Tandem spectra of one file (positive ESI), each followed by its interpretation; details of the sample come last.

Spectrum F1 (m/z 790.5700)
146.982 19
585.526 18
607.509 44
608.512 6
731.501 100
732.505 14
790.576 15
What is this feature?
Likely formula C44H82NO7P ([M+Na]+, ion C44H82NNaO7P+). Elutes at 19.9 min.
Fragment ions: 146.982: C2H5NaO4P+; 585.526: C39H69O3+; 731.501: C41H73NaO7P+; 790.576: precursor

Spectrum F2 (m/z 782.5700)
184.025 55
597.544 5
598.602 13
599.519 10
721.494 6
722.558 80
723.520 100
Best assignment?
Likely formula C44H80NO8P ([M+H]+, ion C44H81NO8P+). Class: Glycerophospholipids. Elutes at 18.9 min.
Fragment ions: 184.025: C7H6NO5+; 723.520: C41H74NO7P+•

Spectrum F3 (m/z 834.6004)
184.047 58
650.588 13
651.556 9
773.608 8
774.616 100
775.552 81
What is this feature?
Tentative composition C48H85NO8P+. This scan alone may not settle the call. Elutes at 19.7 min.
Fragment ions: 775.552: C45H78NO7P+•

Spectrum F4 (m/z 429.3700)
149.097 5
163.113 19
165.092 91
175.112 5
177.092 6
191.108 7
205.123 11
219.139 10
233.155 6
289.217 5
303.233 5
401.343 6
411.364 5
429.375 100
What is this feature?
Low-mass fragments fit 163.113 C11H15O+, 149.097 C10H13O+. Elutes at 19.0 min.

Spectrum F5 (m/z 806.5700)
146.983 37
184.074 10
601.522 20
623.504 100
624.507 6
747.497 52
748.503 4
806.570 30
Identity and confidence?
Likely the lipid PC 36:3 (C44H82NO8P, [M+Na]+). Elutes at 19.7 min.
Fragment ions: 146.983: C2H5NaO4P+; 601.522: C39H69O4+; 747.497: C41H73NaO8P+; 806.570: precursor

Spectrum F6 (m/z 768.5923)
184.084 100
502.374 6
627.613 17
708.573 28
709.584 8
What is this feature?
Tentative composition C44H83NO7P+. This scan alone may not settle the call. Some main peaks are unassigned, so the spectrum may be mixed. Elutes at 20.2 min.

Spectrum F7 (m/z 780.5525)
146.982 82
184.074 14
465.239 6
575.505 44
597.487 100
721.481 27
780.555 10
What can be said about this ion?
Likely formula C42H80NO8P ([M+Na]+, ion C42H80NNaO8P+). Class: Glycerophospholipids. Elutes at 19.2 min.
Fragment ions: 146.982: C2H5NaO4P+; 465.239: C23H39NaO6P+; 575.505: C37H67O4+; 721.481: C39H71NaO8P+; 780.555: precursor

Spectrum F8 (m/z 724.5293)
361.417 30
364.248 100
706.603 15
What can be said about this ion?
Tentative composition C41H75NO7P+. Elutes at 20.2 min.
Fragment ions: 364.248: C21H34NO4+

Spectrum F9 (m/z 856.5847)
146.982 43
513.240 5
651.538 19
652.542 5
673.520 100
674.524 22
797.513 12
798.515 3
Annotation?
A weak lead: PC 40:6, C48H84NO8P, [M+Na]+. Elutes at 20.2 min.
Fragment ions: 146.982: C2H5NaO4P+; 513.240: C27H39NaO6P+; 651.538: C43H71O4+; 797.513: C45H75NaO8P+

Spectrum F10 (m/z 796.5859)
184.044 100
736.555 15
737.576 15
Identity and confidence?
Likely formula C45H82NO8P ([M+H]+, ion C45H83NO8P+). Elutes at 19.7 min.
Fragment ions: 737.576: C43H80NO6P+•

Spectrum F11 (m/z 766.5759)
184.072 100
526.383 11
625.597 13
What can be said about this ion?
Composition C44H81NO7P+; not identified further. Elutes at 19.7 min.

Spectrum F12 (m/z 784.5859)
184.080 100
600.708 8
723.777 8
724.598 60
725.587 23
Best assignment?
Tentative composition C44H83NO8P+. This scan alone may not settle the call. Elutes at 20.2 min.

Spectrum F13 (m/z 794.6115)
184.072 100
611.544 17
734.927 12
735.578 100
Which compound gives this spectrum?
Tentative composition C46H85NO7P+. This scan alone may not settle the call. Elutes at 20.0 min.

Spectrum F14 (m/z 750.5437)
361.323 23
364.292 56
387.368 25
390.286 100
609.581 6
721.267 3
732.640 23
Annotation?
Tentative composition C43H77NO7P+. This scan alone may not settle the call. Elutes at 20.3 min.

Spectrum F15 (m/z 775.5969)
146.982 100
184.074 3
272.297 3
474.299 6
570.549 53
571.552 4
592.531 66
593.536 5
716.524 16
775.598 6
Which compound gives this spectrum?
Tentative composition C42H84N2O8P+. This scan alone may not settle the call. Elutes at 19.4 min.
Fragment ions: 474.299: C24H45NO6P+; 592.531: C37H70NO4+; 716.524: C39H75NO8P+; 775.598: precursor

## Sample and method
MS platform: LTQ Velos ETD
Preparation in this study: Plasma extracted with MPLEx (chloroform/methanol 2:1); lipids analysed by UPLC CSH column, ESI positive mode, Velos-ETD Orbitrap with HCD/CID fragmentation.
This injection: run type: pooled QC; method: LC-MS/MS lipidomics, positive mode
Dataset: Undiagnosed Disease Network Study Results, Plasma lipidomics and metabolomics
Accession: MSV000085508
